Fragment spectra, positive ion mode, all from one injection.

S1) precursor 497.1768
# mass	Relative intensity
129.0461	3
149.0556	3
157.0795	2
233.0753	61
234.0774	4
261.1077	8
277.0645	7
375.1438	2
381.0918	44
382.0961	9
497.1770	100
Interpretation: Ion formula probably C25H30NaO9+. A better scan would help confirm this. Elutes at 356 s.

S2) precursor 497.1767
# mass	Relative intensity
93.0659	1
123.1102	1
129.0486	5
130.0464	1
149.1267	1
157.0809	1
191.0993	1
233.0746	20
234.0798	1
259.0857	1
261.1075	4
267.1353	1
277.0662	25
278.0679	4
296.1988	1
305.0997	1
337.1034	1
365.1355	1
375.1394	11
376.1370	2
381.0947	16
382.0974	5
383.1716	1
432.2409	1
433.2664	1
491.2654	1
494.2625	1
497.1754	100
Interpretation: Ion formula probably C25H30NaO9+. A better scan would help confirm this. Elutes at 357 s.
Peaks: 277.0662 = C12H14NaO6+ | 337.1034 = C18H18NaO5+ loss of C7H12O4 | 365.1355 = C20H22NaO5+ loss of C5H8O4 | 375.1394 = C18H24NaO7+ loss of C7H6O2 | 381.0947 = C19H18NaO7+ loss of C6H12O2 | 497.1754 = precursor

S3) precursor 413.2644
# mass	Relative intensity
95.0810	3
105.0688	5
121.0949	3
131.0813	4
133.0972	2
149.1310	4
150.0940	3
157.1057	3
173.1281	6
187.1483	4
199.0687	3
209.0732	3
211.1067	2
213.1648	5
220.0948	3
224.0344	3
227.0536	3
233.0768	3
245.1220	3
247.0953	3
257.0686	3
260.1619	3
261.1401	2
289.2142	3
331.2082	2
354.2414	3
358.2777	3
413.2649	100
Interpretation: Ion formula probably C24H38NaO4+. Elutes at 357 s.

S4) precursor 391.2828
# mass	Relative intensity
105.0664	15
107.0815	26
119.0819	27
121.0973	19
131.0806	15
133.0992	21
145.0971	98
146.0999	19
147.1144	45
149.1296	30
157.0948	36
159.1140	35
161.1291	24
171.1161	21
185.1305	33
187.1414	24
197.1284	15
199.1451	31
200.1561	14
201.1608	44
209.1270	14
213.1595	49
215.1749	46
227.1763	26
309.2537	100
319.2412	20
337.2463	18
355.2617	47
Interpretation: Ion formula C24H39O4+; adduct and structure open. Much of the strong signal is not assigned to this ion. Elutes at 359 s.

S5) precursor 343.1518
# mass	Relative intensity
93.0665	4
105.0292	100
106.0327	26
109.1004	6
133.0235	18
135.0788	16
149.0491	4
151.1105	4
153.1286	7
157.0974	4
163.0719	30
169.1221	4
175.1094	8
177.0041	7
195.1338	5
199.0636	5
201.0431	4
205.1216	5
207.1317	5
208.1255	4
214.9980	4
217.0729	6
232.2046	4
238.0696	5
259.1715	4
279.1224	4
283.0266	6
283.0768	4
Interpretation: Ion formula probably C20H23O5+. A better scan would help confirm this. Much of the strong signal is not assigned to this ion. Elutes at 360 s.

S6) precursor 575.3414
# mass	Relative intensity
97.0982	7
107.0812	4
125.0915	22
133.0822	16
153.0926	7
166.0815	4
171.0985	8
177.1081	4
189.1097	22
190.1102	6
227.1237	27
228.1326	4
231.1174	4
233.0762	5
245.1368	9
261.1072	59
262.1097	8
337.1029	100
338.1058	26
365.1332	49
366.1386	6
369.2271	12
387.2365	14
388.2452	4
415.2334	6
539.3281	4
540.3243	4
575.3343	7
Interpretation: Ion formula probably C29H51O11+. A better scan would help confirm this. Much of the strong signal is not assigned to this ion. Elutes at 360 s.

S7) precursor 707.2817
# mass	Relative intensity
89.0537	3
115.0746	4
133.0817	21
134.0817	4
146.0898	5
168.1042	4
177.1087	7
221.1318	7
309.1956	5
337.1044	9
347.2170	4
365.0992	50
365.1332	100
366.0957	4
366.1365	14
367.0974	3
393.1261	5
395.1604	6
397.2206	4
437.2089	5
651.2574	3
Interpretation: Ion formula probably C40H44NaO10+. A better scan would help confirm this. Elutes at 362 s.
Peaks: 221.1318 = C17H17+ | 395.1604 = C25H24NaO3+

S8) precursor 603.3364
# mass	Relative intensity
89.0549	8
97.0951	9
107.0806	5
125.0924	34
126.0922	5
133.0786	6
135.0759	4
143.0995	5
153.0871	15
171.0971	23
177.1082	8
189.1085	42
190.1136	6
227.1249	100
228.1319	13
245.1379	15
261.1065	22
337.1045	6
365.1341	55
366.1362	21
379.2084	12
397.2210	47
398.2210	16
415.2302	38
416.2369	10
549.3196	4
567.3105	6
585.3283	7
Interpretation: Ion formula probably C30H51O12+. A better scan would help confirm this. Much of the strong signal is not assigned to this ion. Elutes at 367 s.

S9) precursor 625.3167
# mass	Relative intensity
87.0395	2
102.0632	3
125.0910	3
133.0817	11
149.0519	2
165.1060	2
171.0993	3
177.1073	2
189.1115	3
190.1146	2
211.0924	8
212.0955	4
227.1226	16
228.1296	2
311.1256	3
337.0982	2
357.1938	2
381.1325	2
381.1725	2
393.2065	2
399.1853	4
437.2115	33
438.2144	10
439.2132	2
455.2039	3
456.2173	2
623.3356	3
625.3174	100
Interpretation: Ion formula probably C30H50NaO12+. Elutes at 367 s.
Peaks: 171.0993 = C7H16NaO3+ | 189.1115 = C9H17O4+ | 211.0924 = C9H16NaO4+ | 393.2065 = C16H34NaO9+ | 399.1853 = C16H31O11+ | 437.2115 = C21H34NaO8+ loss of C9H16O4 | 625.3174 = precursor

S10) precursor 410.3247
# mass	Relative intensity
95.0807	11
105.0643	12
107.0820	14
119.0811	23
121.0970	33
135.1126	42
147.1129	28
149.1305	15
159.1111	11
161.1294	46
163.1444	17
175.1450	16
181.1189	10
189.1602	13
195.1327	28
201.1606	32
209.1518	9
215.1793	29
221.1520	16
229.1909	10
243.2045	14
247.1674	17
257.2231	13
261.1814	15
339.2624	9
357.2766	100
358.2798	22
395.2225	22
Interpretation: Ion formula C24H44NO4+; adduct and structure open. A better scan would help confirm this. Much of the strong signal is not assigned to this ion. Elutes at 370 s.

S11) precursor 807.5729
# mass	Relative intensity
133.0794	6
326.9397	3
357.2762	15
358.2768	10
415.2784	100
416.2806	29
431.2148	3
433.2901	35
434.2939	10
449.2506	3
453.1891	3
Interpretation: Ion formula C48H80NaO8+; adduct and structure open. A better scan would help confirm this. Elutes at 372 s.

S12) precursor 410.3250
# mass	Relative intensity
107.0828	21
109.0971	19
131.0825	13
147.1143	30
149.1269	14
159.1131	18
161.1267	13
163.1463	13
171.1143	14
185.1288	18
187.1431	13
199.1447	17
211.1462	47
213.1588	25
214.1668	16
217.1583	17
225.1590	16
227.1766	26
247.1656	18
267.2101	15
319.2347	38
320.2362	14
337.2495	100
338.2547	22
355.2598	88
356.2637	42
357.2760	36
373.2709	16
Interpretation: Ion formula C24H44NO4+; adduct and structure open. A better scan would help confirm this. Much of the strong signal is not assigned to this ion. Elutes at 379 s.

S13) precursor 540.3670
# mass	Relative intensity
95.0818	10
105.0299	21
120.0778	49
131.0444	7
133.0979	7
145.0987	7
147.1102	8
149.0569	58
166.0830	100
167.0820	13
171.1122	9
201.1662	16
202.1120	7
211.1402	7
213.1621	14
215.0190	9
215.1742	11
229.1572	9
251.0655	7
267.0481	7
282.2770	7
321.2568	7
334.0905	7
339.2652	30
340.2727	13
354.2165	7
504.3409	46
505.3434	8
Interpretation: Ion formula C33H50NO5+; adduct and structure open. Elutes at 386 s.

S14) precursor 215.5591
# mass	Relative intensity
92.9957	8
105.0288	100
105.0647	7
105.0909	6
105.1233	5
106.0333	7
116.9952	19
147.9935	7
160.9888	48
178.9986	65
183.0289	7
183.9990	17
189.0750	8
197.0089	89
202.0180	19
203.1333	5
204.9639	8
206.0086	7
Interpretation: Not annotated. Elutes at 386 s.

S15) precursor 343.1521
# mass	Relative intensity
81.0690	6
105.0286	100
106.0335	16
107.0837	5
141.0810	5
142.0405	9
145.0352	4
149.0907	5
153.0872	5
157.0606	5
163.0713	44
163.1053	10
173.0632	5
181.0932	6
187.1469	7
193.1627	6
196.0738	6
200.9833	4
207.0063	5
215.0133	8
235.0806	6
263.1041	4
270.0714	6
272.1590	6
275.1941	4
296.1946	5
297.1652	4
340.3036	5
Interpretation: Ion formula probably C20H23O5+. Much of the strong signal is not assigned to this ion. Elutes at 396 s.

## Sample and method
Organism: Homo sapiens
MS platform: maXis
Study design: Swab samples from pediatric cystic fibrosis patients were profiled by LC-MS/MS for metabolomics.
Method: maXis LC-MS/MS
Clinical group: pediatric cystic fibrosis
Title: Pediatric CF samples
